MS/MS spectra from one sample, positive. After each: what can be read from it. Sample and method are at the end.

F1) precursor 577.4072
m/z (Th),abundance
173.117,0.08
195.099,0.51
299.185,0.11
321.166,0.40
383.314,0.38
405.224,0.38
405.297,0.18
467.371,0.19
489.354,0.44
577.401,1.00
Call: Candidate ion formulas, none certain: C32H58NaO7+ 0.23. RT = 11.8 min

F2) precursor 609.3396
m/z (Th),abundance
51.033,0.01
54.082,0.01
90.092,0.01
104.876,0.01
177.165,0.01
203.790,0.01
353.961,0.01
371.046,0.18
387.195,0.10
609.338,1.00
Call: The ion is C34H50NaO8+. This ion alone may not settle the call. RT = 11.6 min

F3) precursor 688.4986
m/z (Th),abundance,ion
89.059,0.33,
125.096,0.21,C8H13O+
133.085,0.35,
171.101,0.13,C9H15O3+
189.112,0.49,C9H17O4+
227.127,1.00,C12H19O4+
397.221,0.44,
415.232,0.21,C21H35O8+
483.368,0.38,
688.505,0.13,C37H70NO10+ (precursor)
Call: Ion formula probably C37H70NO10+. RT = 11.1 min

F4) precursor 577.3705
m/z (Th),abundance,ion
131.070,0.03,C6H11O3+
153.052,0.10,C6H10NaO3+
299.148,0.04,C15H23O6+
321.130,0.33,C15H22NaO6+
405.224,0.04,C21H34NaO6+
425.325,0.23,C25H45O5+
426.329,0.02,
447.307,0.69,C25H44NaO5+
448.312,0.05,
577.370,1.00,C31H54NaO8+ (precursor)
Call: Ion formula probably C31H54NaO8+. RT = 11.1 min

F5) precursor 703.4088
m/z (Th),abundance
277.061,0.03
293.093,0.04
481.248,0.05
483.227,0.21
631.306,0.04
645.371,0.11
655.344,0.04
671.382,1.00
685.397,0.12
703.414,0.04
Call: Mass differences fit H2O to 685.397, CH4O to 671.382. RT = 12.5 min

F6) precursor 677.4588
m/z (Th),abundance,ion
195.099,0.22,C9H16NaO3+
211.093,0.23,C9H16NaO4+
421.218,0.50,C21H34NaO7+
422.222,0.11,
467.371,0.12,C28H51O5+
489.353,0.47,C28H50NaO5+
490.356,0.15,
505.348,0.46,C28H50NaO6+
506.352,0.12,
677.457,1.00,C37H66NaO9+ (precursor)
Call: Ion formula probably C37H66NaO9+. RT = 11.4 min

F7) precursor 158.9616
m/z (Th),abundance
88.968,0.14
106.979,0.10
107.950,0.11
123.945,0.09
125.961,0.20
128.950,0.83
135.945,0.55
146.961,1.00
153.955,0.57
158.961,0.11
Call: Likely inorganic or metal-containing ion. (p = 0.80). RT = 16.0 min

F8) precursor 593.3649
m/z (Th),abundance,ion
69.044,0.08,
169.047,0.12,C6H10NaO4+
319.116,0.10,C17H19O6+
337.124,0.20,C15H22NaO7+
421.218,0.09,C21H34NaO7+
425.326,0.15,C25H45O5+
441.320,0.07,C25H45O6+
447.307,0.45,C25H44NaO5+
463.302,0.46,C25H44NaO6+
593.366,1.00,C31H54NaO9+ (precursor)
Call: Ion formula probably C31H54NaO9+. (p = 0.82). RT = 10.8 min

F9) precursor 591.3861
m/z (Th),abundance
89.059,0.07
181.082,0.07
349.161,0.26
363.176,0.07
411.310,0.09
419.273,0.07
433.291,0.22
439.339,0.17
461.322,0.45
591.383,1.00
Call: The ion is C29H60KO9+. This ion alone may not settle the call. RT = 11.0 min

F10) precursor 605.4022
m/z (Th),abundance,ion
95.085,0.04,C7H11+
153.052,0.05,C6H10NaO3+
181.083,0.08,C8H14NaO3+
327.180,0.05,C17H27O6+
349.161,0.40,C17H26NaO6+
425.325,0.08,C25H45O5+
447.307,0.30,C25H44NaO5+
453.357,0.13,C27H49O5+
475.338,0.42,C27H48NaO5+
605.401,1.00,C33H58NaO8+ (precursor)
Call: Ion formula probably C33H58NaO8+. RT = 11.2 min

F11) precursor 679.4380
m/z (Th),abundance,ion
69.044,0.10,
197.078,0.14,C8H14NaO4+
211.094,0.15,C9H16NaO4+
213.112,0.06,C11H17O4+
227.127,0.07,C12H19O4+
423.197,0.38,C20H32NaO8+
483.363,0.05,C26H52NaO6+
491.332,0.36,C27H48NaO6+
505.348,0.40,C28H50NaO6+
679.437,1.00,C36H64NaO10+ (precursor)
Call: Ion formula probably C36H64NaO10+. RT = 11.0 min

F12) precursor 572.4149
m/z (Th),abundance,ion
95.085,0.38,C7H11+
109.101,0.16,C8H13+
131.070,0.20,C6H11O3+
159.101,0.24,C8H15O3+
173.117,0.14,C9H17O3+
211.205,0.15,C14H27O+
327.180,0.99,C17H27O6+
383.241,0.40,C21H35O6+
397.294,0.56,C23H41O5+
425.325,1.00,C25H45O5+
Call: Ion formula probably C31H58NO8+. RT = 11.0 min

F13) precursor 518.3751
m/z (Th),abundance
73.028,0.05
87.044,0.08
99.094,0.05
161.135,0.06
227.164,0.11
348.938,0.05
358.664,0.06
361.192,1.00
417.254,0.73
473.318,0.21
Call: Candidate ion formulas, none certain: C31H53NO3P+ 0.19. RT = 11.3 min

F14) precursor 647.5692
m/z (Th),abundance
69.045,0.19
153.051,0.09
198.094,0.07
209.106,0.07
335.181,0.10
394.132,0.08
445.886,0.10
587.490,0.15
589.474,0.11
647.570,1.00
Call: The ion is C38H76N2NaO4+. This ion alone may not settle the call. RT = 11.3 min

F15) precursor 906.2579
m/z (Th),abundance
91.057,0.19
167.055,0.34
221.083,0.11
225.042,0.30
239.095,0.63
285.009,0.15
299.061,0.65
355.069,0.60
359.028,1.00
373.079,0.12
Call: Likely siloxane background ion. (p = 0.95). RT = 13.6 min

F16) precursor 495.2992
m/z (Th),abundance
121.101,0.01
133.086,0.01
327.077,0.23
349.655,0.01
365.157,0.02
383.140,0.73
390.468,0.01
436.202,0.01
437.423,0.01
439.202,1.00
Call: Ion formula probably C29H45NaO3P+. This ion alone may not settle the call. Much of the strong signal is not assigned to this ion. RT = 11.3 min

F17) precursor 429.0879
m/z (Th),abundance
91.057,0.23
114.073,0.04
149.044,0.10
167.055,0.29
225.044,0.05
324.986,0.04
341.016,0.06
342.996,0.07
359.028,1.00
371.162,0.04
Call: Likely siloxane background ion. (p = 0.95). RT = 11.3 min

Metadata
Instrument: LTQ Orbitrap Elite
Run type: blank
Method: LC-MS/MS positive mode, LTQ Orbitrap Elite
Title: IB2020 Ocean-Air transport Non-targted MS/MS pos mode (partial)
